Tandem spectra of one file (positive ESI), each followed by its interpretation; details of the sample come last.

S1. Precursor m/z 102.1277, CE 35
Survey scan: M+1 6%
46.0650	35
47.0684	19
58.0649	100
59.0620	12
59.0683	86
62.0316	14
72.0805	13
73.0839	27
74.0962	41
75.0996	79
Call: Likely Triethylamine, CCN(CC)CC (C6H15N, [M+H]+). Much of the strong signal is not assigned to this ion. Observed at 1.7 min.

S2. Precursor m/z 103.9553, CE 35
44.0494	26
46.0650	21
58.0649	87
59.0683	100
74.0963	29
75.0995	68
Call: Unassigned. Observed at 1.7 min.

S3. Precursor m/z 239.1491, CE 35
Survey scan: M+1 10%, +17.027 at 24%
43.0178	3
45.0334	100	C2H5O+ (loss of C8H18O5)
89.0595	50	C4H9O2+ (loss of C6H14O4)
123.0803	3
131.1179	4
133.0857	11	C6H13O3+ (loss of C4H10O3)
Call: Likely pentaethylene glycol, OCCOCCOCCOCCOCCO or a close isomer (C10H22O6, [M+H]+). Confidence 0.79. Observed at 1.7 min.
Candidates for C10H22O6 [M+H]+, with the chance of each: 0.48 pentaethylene glycol, OCCOCCOCCOCCOCCO; 0.52 not listed

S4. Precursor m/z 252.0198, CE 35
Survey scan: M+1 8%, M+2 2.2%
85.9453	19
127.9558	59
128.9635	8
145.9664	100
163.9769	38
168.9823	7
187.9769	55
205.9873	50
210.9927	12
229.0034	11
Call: Likely inorganic or metal-containing ion. Confidence 0.80. Observed at 1.7 min.

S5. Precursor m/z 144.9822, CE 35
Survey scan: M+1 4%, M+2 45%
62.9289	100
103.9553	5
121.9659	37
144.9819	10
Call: Likely inorganic or metal-containing ion. Confidence 0.80. Observed at 1.7 min.

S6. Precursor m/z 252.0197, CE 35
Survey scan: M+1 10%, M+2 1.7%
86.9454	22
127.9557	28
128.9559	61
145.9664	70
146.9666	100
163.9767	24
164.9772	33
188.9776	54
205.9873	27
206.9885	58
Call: Likely inorganic or metal-containing ion. Confidence 0.80. Observed at 1.7 min.

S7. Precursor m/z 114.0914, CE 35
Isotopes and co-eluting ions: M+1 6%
41.0385	32	C3H5+ (loss of C3H7NO)
42.0337	54	C2H4N+ (loss of C4H8O)
42.0419	35
43.0177	62	C2H3O+ (loss of C4H9N)
44.0130	100	CH2NO+ (loss of C5H10)
56.0574	31
68.0574	28
70.0730	29
74.0962	53
80.0573	92
Call: C6H12NO+; most likely C6H11NO as [M+H]+. No structure assigned. Confidence 0.86. Observed at 1.7 min.

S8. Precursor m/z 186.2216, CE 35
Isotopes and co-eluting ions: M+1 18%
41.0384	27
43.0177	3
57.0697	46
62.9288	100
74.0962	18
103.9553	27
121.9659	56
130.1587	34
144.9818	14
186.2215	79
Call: Ion formula C12H28N+; adduct and structure open. Observed at 1.7 min.

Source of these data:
Sample origin: Homo sapiens
Mass spectrometer: Thermo Orbitrap Fusion Lumos Tribrid
Run details: material: CAR-T cells; health: leukemia, short-term responder to CD19 CAR T therapy; treatment: rapamycin (mTOR inhibitor); method: HILIC positive mode; outcome: Short term responders
Title: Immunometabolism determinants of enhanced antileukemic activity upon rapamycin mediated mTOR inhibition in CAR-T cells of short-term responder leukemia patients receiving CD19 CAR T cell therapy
